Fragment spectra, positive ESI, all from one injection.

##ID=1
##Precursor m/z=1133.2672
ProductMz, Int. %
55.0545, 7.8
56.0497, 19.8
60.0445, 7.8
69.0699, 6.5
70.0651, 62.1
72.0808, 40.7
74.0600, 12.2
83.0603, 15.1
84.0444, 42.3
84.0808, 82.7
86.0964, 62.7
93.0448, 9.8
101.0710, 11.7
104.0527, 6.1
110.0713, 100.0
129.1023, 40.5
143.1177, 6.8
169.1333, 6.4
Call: Low-mass fragments fit 169.1333 C9H17N2O+, 143.1177 C7H15N2O+, 110.0713 C5H8N3+, 101.0710 C4H9N2O+, 93.0448 C5H5N2+, 86.0964 C5H12N+, 84.0808 C5H10N+, 84.0444 C4H6NO+, 83.0603 C4H7N2+, 74.0600 C3H8NO+, 72.0808 C4H10N+, 70.0651 C4H8N+, 69.0699 C5H9+, 60.0445 C2H6NO+, 56.0497 C3H6N+, 55.0545 C4H7+. RT = 4.3 min

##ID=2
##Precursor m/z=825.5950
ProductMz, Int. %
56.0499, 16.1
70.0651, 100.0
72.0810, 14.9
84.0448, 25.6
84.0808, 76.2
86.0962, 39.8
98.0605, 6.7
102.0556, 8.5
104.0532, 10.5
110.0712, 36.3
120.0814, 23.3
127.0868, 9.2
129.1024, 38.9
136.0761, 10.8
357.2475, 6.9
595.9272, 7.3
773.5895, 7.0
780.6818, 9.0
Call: Low-mass fragments fit 127.0868 C6H11N2O+, 110.0712 C5H8N3+, 98.0605 C5H8NO+, 86.0962 C5H12N+, 84.0808 C5H10N+, 84.0448 C4H6NO+, 72.0810 C4H10N+, 70.0651 C4H8N+, 56.0499 C3H6N+. RT = 4.3 min

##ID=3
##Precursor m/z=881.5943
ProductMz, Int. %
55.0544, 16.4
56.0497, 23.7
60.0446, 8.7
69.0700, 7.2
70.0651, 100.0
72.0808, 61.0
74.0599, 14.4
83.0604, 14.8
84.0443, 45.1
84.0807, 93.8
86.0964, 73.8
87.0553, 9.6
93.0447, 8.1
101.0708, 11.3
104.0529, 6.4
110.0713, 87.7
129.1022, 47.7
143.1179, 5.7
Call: Low-mass fragments fit 143.1179 C7H15N2O+, 110.0713 C5H8N3+, 101.0708 C4H9N2O+, 93.0447 C5H5N2+, 87.0553 C3H7N2O+, 86.0964 C5H12N+, 84.0807 C5H10N+, 84.0443 C4H6NO+, 83.0604 C4H7N2+, 74.0599 C3H8NO+, 72.0808 C4H10N+, 70.0651 C4H8N+, 69.0700 C5H9+, 60.0446 C2H6NO+, 56.0497 C3H6N+, 55.0544 C4H7+. RT = 4.3 min

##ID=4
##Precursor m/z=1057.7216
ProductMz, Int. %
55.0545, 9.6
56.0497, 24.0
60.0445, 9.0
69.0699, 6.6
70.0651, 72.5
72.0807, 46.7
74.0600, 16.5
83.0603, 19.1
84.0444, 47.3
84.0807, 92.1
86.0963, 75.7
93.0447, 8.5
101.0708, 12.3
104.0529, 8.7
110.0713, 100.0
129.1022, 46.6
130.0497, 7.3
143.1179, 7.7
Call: Low-mass fragments fit 143.1179 C7H15N2O+, 130.0497 C5H8NO3+, 110.0713 C5H8N3+, 101.0708 C4H9N2O+, 93.0447 C5H5N2+, 86.0963 C5H12N+, 84.0807 C5H10N+, 84.0444 C4H6NO+, 83.0603 C4H7N2+, 74.0600 C3H8NO+, 72.0807 C4H10N+, 70.0651 C4H8N+, 69.0699 C5H9+, 60.0445 C2H6NO+, 56.0497 C3H6N+, 55.0545 C4H7+. RT = 4.3 min

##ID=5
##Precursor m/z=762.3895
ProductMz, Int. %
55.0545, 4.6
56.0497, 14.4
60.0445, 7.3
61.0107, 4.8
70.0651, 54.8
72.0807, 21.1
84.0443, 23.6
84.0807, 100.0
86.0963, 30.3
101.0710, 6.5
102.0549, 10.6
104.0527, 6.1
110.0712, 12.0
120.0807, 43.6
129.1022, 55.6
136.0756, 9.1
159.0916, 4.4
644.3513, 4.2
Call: Low-mass fragments fit 110.0712 C5H8N3+, 102.0549 C4H8NO2+, 101.0710 C4H9N2O+, 86.0963 C5H12N+, 84.0807 C5H10N+, 84.0443 C4H6NO+, 72.0807 C4H10N+, 70.0651 C4H8N+, 60.0445 C2H6NO+, 56.0497 C3H6N+. RT = 4.3 min

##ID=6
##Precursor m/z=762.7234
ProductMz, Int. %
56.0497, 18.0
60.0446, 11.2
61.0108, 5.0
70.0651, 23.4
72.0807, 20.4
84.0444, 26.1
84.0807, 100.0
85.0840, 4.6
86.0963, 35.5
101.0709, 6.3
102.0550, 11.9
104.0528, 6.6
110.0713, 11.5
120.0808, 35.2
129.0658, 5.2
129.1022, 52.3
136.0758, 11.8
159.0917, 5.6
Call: Low-mass fragments fit 159.0917 C10H11N2+, 129.0658 C5H9N2O2+, 110.0713 C5H8N3+, 102.0550 C4H8NO2+, 101.0709 C4H9N2O+, 86.0963 C5H12N+, 84.0807 C5H10N+, 84.0444 C4H6NO+, 72.0807 C4H10N+, 70.0651 C4H8N+, 60.0446 C2H6NO+, 56.0497 C3H6N+. RT = 4.3 min

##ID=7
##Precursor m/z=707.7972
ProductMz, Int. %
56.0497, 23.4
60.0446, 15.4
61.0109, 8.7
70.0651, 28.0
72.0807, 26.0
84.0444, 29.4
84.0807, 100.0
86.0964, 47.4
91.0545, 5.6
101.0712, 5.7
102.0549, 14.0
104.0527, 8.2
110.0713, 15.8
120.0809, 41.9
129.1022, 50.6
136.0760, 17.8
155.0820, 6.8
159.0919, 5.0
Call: Low-mass fragments fit 155.0820 C7H11N2O2+, 110.0713 C5H8N3+, 102.0549 C4H8NO2+, 101.0712 C4H9N2O+, 91.0545 C7H7+, 86.0964 C5H12N+, 84.0807 C5H10N+, 84.0444 C4H6NO+, 72.0807 C4H10N+, 70.0651 C4H8N+, 60.0446 C2H6NO+, 56.0497 C3H6N+. RT = 4.3 min

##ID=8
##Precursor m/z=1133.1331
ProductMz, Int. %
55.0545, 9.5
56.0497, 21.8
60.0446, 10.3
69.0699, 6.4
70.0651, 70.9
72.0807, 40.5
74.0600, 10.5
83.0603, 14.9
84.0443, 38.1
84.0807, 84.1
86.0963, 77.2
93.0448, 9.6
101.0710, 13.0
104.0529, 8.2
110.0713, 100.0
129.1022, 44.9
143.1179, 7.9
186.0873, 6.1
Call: Low-mass fragments fit 143.1179 C7H15N2O+, 110.0713 C5H8N3+, 101.0710 C4H9N2O+, 93.0448 C5H5N2+, 86.0963 C5H12N+, 84.0807 C5H10N+, 84.0443 C4H6NO+, 83.0603 C4H7N2+, 74.0600 C3H8NO+, 72.0807 C4H10N+, 70.0651 C4H8N+, 69.0699 C5H9+, 60.0446 C2H6NO+, 56.0497 C3H6N+, 55.0545 C4H7+. RT = 4.3 min

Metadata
Species: Mus musculus
Acquired on: Q Exactive
Run details: extract: 70% methanol; material: liver
Study: BAAT knockout mouse metabolome
